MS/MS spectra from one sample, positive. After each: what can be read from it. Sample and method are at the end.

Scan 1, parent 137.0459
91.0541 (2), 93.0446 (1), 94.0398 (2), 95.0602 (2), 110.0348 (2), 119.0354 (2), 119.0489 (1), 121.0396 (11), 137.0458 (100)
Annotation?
Ion C5H5N4O+, likely [M+H]+ of C5H4N4O; structure open. Elutes at 0.4 min.

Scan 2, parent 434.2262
60.0560 (6), 70.0653 (36, C4H8N+), 72.0810 (11, C4H10N+), 74.0602 (4, C3H8NO+), 86.0964 (24, C5H12N+), 112.0757 (6, C6H10NO+), 112.0869 (15, C5H10N3+), 114.1025 (5, C5H12N3+), 116.0705 (5, C5H10NO2+), 175.1193 (6, C6H15N4O2+), 211.1077 (11, C10H15N2O3+), 213.1232 (5, C10H17N2O3+), 214.1106 (7, C13H14N2O+•), 232.1176 (14, C10H18NO5+), 272.1711 (16, C11H22N5O3+), 314.1811 (14), 326.1817 (12), 337.1711 (20, C12H25N4O7+ (C5H7NO lost)), 339.1544 (13, C16H23N2O6+ (CH9N3O2 lost)), 398.2038 (16, C17H28N5O6+ (2 H2O lost)), 416.2156 (5, C17H30N5O7+ (H2O lost)), 434.2263 (100, precursor)
What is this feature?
Ion C17H32N5O8+, likely [M+H]+ of C17H31N5O8; structure open. A better scan would help confirm this. (p = 0.80). Elutes at 0.7 min.

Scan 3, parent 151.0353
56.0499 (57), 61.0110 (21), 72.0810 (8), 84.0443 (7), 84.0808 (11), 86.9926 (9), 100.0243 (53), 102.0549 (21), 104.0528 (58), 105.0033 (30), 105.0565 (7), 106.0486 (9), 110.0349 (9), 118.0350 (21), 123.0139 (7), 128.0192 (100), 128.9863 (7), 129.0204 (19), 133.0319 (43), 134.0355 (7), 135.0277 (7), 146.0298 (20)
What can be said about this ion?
Likely magnesium adduct ion: MgC5H7N2O2+. A better scan would help confirm this. (p = 0.77). Elutes at 0.7 min.

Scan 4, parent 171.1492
55.0547 (15, C4H7+), 70.0654 (44, C4H8N+), 72.0446 (46, C3H6NO+ (C6H13N lost)), 72.0810 (100, C4H10N+ (C5H9NO lost)), 83.0855 (12, C6H11+ (C3H8N2O lost)), 84.0808 (36, C5H10N+ (C4H9NO lost)), 86.0964 (51, C5H12N+ (C4H7NO lost)), 89.0709 (75, C3H9N2O+ (C6H10 lost)), 111.0441 (14), 116.0706 (17), 123.9453 (14), 125.0710 (13), 125.9628 (11), 128.9508 (29), 129.1023 (18, C6H13N2O+ (C3H6 lost)), 130.0864 (24), 137.0598 (12), 146.9615 (25), 147.1129 (17), 148.9770 (36), 150.0145 (11), 171.1491 (82, precursor)
Annotation?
Ion C9H19N2O+, likely [M+H]+ of C9H18N2O; structure open. (p = 0.83). Elutes at 0.8 min.

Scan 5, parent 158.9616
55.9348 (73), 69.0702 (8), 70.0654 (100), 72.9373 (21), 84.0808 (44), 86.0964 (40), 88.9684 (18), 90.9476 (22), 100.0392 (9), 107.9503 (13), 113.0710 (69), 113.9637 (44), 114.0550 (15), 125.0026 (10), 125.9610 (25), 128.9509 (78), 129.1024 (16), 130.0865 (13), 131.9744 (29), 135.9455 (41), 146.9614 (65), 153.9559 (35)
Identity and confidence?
Likely iron adduct ion: FeC3H5NO3+. (p = 0.97). Elutes at 0.8 min.

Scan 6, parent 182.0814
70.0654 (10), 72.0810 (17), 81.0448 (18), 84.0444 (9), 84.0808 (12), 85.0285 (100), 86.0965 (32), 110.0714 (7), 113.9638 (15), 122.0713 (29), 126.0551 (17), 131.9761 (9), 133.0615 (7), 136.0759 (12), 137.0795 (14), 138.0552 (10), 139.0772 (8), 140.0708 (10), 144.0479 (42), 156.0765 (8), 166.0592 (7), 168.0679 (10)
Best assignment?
Ion C9H12NO3+, likely [M+H]+ of C9H11NO3; structure open. Elutes at 0.8 min.

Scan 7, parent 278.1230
60.0812 (8, C3H10N+), 70.0654 (25, C4H8N+), 72.0810 (7, C4H10N+), 73.0286 (13, C3H5O2+), 84.0808 (9, C5H10N+), 86.0964 (19, C5H12N+), 113.0234 (6, C5H5O3+), 114.0551 (5, C5H8NO2+), 116.0706 (100, C5H10NO2+), 119.0493 (5, C8H7O+), 120.0811 (5, C8H10N+), 129.0183 (5, C5H5O4+), 130.0864 (5, C6H12NO2+), 136.0759 (93, C8H10NO+), 155.0338 (11), 173.0445 (18, C7H9O5+), 201.0391 (7, C8H9O6+ (C3H11NO lost)), 201.1235 (6), 216.1225 (5, C10H18NO4+ (CH2O3 lost)), 219.0497 (10, C8H11O7+ (C3H9N lost)), 262.1284 (7), 278.1229 (56, precursor)
Best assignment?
Tentative composition C11H20NO7+. (p = 0.86). Elutes at 0.9 min.

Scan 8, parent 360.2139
70.0655 (5, C4H8N+), 72.0810 (44, C4H10N+), 74.0602 (8, C3H8NO+), 84.0445 (4, C4H6NO+), 84.0807 (3), 86.0965 (100, C5H12N+), 87.0997 (5), 102.0550 (3), 129.1022 (3), 130.0500 (4, C5H8NO3+), 132.1020 (6, C6H14NO2+), 133.0608 (4, C4H9N2O3+), 143.1180 (3), 148.0606 (13, C5H10NO4+), 185.1650 (48, C10H21N2O+), 186.1687 (6), 187.1446 (5, C9H19N2O2+), 199.1808 (6, C11H23N2O+), 213.1599 (19, C11H21N2O2+), 215.1393 (5, C10H19N2O3+), 233.1494 (4), 261.1441 (6, C11H21N2O5+ (C5H9NO lost))
Annotation?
Tentatively Leu-Val-Glu, CC(C)CC(N)C(=O)NC(C(=O)NC(CCC(=O)O)C(=O)O)C(C)C or a related isomer (C16H29N3O6, [M+H]+). Class: Polypeptides. (p = 0.51). Elutes at 0.9 min.
Possible structures for C16H29N3O6 [M+H]+ (probability): 0.08 Leu-Val-Glu, CC(C)CC(N)C(=O)NC(C(=O)NC(CCC(=O)O)C(=O)O)C(C)C | 0.06 Val-Leu-Glu, CC(C)CC(NC(=O)C(N)C(C)C)C(=O)NC(CCC(=O)O)C(=O)O | 0.86 not listed

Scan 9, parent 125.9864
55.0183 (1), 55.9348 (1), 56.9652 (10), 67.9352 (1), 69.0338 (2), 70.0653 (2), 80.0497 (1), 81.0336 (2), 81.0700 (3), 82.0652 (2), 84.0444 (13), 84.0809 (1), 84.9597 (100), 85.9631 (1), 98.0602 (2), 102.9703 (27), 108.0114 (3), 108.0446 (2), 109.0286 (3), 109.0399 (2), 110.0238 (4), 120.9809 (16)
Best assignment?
Likely calcium adduct ion: CaC3H4NO2+. (p = 0.65). Elutes at 0.9 min.

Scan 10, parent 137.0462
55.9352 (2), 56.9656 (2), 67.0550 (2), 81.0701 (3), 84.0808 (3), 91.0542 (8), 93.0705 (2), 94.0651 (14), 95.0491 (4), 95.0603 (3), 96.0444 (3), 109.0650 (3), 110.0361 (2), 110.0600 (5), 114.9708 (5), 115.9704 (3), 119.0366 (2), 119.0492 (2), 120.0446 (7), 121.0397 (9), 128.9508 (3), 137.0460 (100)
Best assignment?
Tentative composition C5H5N4O+. A better scan would help confirm this. Elutes at 0.9 min.

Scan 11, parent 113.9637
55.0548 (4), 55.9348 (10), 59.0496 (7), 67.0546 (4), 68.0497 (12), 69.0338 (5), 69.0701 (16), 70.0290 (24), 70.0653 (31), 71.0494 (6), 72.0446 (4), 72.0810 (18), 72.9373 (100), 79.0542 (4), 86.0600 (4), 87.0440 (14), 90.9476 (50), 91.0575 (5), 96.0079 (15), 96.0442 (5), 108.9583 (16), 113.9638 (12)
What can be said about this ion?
Likely iron adduct ion: FeC2H4NO+. (p = 0.97). Elutes at 1.0 min.

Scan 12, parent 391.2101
57.0703 (10, C4H9+), 70.0660 (5, C4H8N+), 71.0857 (16, C5H11+), 72.0810 (10, C4H10N+), 86.0964 (18, C5H12N+), 116.0706 (12, C5H10NO2+), 149.0234 (100, C8H5O3+), 150.0266 (9), 150.0913 (7, C9H12NO+), 164.1069 (11, C10H14NO+), 167.0338 (12, C8H7O4+), 188.0709 (10, C11H10NO2+), 212.1315 (6), 229.1544 (7, C11H21N2O3+), 230.1385 (28, C11H20NO4+), 307.1640 (27, C16H23N2O4+ (CH8O4 lost)), 308.1675 (6), 309.1799 (37, C16H25N2O4+ (CH6O4 lost)), 355.1860 (28, C17H27N2O6+ (2 H2O lost)), 356.1898 (7), 357.2017 (12), 373.1971 (7, C17H29N2O7+ (H2O lost))
Best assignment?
Ion C17H31N2O8+, likely [M+H]+ of C17H30N2O8; structure open. A better scan would help confirm this. (p = 0.81). Elutes at 1.1 min.

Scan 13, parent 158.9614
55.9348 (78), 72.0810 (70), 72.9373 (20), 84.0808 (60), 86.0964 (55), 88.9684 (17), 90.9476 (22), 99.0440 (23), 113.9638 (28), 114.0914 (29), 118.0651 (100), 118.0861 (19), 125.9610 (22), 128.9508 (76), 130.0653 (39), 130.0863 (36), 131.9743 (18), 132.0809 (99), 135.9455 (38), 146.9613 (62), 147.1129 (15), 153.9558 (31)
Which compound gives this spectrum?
Likely iron adduct ion: FeC3H5NO3+. (p = 0.97). Elutes at 1.1 min.

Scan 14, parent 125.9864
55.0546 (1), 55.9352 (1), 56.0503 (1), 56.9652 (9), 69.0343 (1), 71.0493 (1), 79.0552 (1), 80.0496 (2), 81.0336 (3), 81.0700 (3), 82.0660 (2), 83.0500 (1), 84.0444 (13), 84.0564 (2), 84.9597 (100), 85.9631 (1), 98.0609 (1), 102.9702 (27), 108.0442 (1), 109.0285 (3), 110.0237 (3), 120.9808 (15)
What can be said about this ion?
Likely calcium adduct ion: CaC3H4NO2+. (p = 0.65). Elutes at 1.1 min.

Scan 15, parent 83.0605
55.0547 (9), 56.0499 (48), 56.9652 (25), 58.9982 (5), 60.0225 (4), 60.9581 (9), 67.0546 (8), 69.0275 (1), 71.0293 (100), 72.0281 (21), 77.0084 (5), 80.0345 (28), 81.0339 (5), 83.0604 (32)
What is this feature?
Tentative composition C4H7N2+. This spectrum alone may not be enough to confirm it. Some main peaks are unassigned, so the spectrum may be mixed. Elutes at 1.1 min.

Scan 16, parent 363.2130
72.0810 (27, C4H10N+), 74.0602 (13, C3H8NO+), 86.0600 (11, C4H8NO+), 86.0964 (28, C5H12N+), 96.0443 (8, C5H6NO+), 132.1021 (12, C6H14NO2+), 140.0709 (8, C7H10NO2+), 150.0914 (31, C9H12NO+), 152.1071 (10, C9H14NO+), 164.1070 (22, C10H14NO+), 166.1227 (7, C10H16NO+), 168.1017 (6, C9H14NO2+), 186.1125 (17, C9H16NO3+), 200.1282 (17, C10H18NO3+), 203.1027 (17, C8H15N2O4+), 231.1008 (11, C14H15O3+), 245.1494 (10, C11H21N2O4+), 263.1745 (11, C15H23N2O2+), 309.1798 (100, C16H25N2O4+ (3 H2O lost)), 310.1833 (23), 327.1907 (10, C16H27N2O5+ (2 H2O lost)), 345.2029 (7, C16H29N2O6+ (H2O lost))
Best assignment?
Ion C16H31N2O7+, likely [M+H]+ of C16H30N2O7; structure open. (p = 0.85). Elutes at 1.1 min.

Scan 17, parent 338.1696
70.0654 (19, C4H8N+), 72.0810 (86, C4H10N+), 74.0603 (15, C3H8NO+), 84.0445 (12, C4H6NO+), 84.0808 (11, C5H10N+), 86.0964 (27, C5H12N+), 101.0711 (13, C4H9N2O+), 120.0823 (80), 127.0518 (30), 129.1023 (100, C6H13N2O+), 136.0759 (45, C8H10NO+), 146.0623 (12), 157.0993 (25), 165.0547 (30, C9H9O3+), 166.0886 (51), 182.0813 (57, C9H12NO3+), 188.0735 (24), 191.1185 (11, C11H15N2O+), 221.1317 (13), 229.1008 (15), 239.1025 (15, C11H15N2O4+ (C5H9NO lost)), 302.1070 (11)
Which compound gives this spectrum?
Tentatively Val-Gly-Tyr, CC(C)C(N)C(=O)NCC(=O)NC(Cc1ccc(O)cc1)C(=O)O or a related isomer (C16H23N3O5, [M+H]+). (p = 0.52). Elutes at 1.2 min.
Possible structures for C16H23N3O5 [M+H]+ (probability): 0.34 Val-Gly-Tyr, CC(C)C(N)C(=O)NCC(=O)NC(Cc1ccc(O)cc1)C(=O)O | 0.08 Gly-Val-Tyr, CC(C)C(NC(=O)CN)C(=O)NC(Cc1ccc(O)cc1)C(=O)O | 0.58 not listed

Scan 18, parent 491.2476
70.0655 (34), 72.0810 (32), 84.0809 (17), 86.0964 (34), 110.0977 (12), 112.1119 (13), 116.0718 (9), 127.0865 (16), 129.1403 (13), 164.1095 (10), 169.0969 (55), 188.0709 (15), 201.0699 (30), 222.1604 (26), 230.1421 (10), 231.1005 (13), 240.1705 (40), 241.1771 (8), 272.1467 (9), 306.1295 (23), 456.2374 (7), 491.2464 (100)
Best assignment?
Low-mass fragments fit 116.0718 C5H10NO2+, 112.1119 C7H14N+, 86.0964 C5H12N+, 84.0809 C5H10N+, 72.0810 C4H10N+, 70.0655 C4H8N+. No confident formula. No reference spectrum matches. Elutes at 1.2 min.

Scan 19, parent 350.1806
60.0811 (3, C3H10N+), 70.0654 (6, C4H8N+), 72.0810 (6, C4H10N+), 75.0554 (4), 86.0964 (6, C5H12N+), 110.0715 (3), 111.0441 (5, C6H7O2+), 116.0706 (2, C5H10NO2+), 120.0808 (19, C8H10N+), 136.0760 (5, C8H10NO+), 148.1332 (5, C7H18NO2+), 157.0517 (2, C10H7NO+•), 169.0632 (3), 186.0876 (3), 190.1440 (4, C9H20NO3+), 217.0979 (2), 218.1384 (3, C10H20NO4+), 232.1539 (5, C11H22NO4+), 290.1590 (13, C13H24NO6+ (C2H4O2 lost)), 291.1679 (2), 322.1492 (2, C13H24NO8+ (C2H4 lost)), 350.1806 (100, precursor)
Which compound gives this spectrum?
Tentative composition C15H28NO8+. (p = 0.81). Elutes at 1.2 min.

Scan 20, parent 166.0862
74.0238 (5, C2H4NO2+ (C7H8 lost)), 79.0551 (3), 84.0808 (10, C5H10N+ (C4H2O2 lost)), 84.9597 (40), 93.0708 (3), 102.9702 (10), 103.0541 (3), 107.0492 (7, C7H7O+ (C2H5NO lost)), 116.9663 (3), 120.0808 (100, C8H10N+ phenylalanine immonium), 120.9808 (6), 121.0649 (10, C8H9O+ (CH3NO lost)), 121.0842 (10), 123.0456 (3), 123.0933 (2), 131.0493 (3), 139.0885 (2), 139.9840 (2), 142.9672 (10), 143.9968 (3), 149.0613 (3), 166.0882 (5, precursor)
What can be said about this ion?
Likely Phenylalanine, NC(Cc1ccccc1)C(=O)O (C9H11NO2, [M+H]+). (p = 0.80). Elutes at 1.2 min.
Possible structures for C9H11NO2 [M+H]+ (probability): 0.80 Phenylalanine, NC(Cc1ccccc1)C(=O)O | 0.20 not listed

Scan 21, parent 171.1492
55.0547 (11, C4H7+), 69.0701 (10, C5H9+), 70.0654 (30, C4H8N+), 72.0445 (50, C3H6NO+ (C6H13N lost)), 72.0810 (31, C4H10N+ (C5H9NO lost)), 81.0335 (13, C5H5O+ (C4H14N2 lost)), 81.0699 (10, C6H9+ (C3H10N2O lost)), 83.0856 (14, C6H11+ (C3H8N2O lost)), 84.0808 (65, C5H10N+ (C4H9NO lost)), 86.0964 (51, C5H12N+ (C4H7NO lost)), 89.0709 (82, C3H9N2O+ (C6H10 lost)), 110.0713 (54), 116.0705 (19), 125.0599 (13), 125.9627 (12), 126.0914 (13, C7H12NO+ (C2H7N lost)), 129.1022 (13, C6H13N2O+ (C3H6 lost)), 130.9664 (15), 143.1179 (18, C7H15N2O+ (C2H4 lost)), 148.9770 (41), 150.0146 (16), 171.1490 (100, precursor)
What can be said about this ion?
Ion C9H19N2O+, likely [M+H]+ of C9H18N2O; structure open. (p = 0.82). Elutes at 1.3 min.

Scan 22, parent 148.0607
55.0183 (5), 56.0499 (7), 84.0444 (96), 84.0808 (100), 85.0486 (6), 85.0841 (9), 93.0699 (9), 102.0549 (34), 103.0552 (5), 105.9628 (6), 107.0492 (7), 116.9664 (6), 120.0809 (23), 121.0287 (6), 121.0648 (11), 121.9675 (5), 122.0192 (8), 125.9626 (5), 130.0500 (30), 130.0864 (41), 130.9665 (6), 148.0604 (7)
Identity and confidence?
glutamic acid, NC(CCC(=O)O)C(=O)O; C5H9NO4, [M+H]+. No standard was run. Elutes at 1.3 min.

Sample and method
Species: Mus musculus
Mass spectrometer: Q-Exactive
Preparation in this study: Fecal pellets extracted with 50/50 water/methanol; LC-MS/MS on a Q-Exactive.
Time: collection 13
Dose: 8 weeks
Setting: In chamber
Latitude and longitude as deposited: 32.84 N, 117.26 W
Medium: high-fat diet
Material: feces
Extract: 50/50 water/methanol
Genotype: LDLR knockout
Treatment: intermittent hypoxia (IHH)
Cage: 1
Study: Mouse Fecal Metabolites
Repository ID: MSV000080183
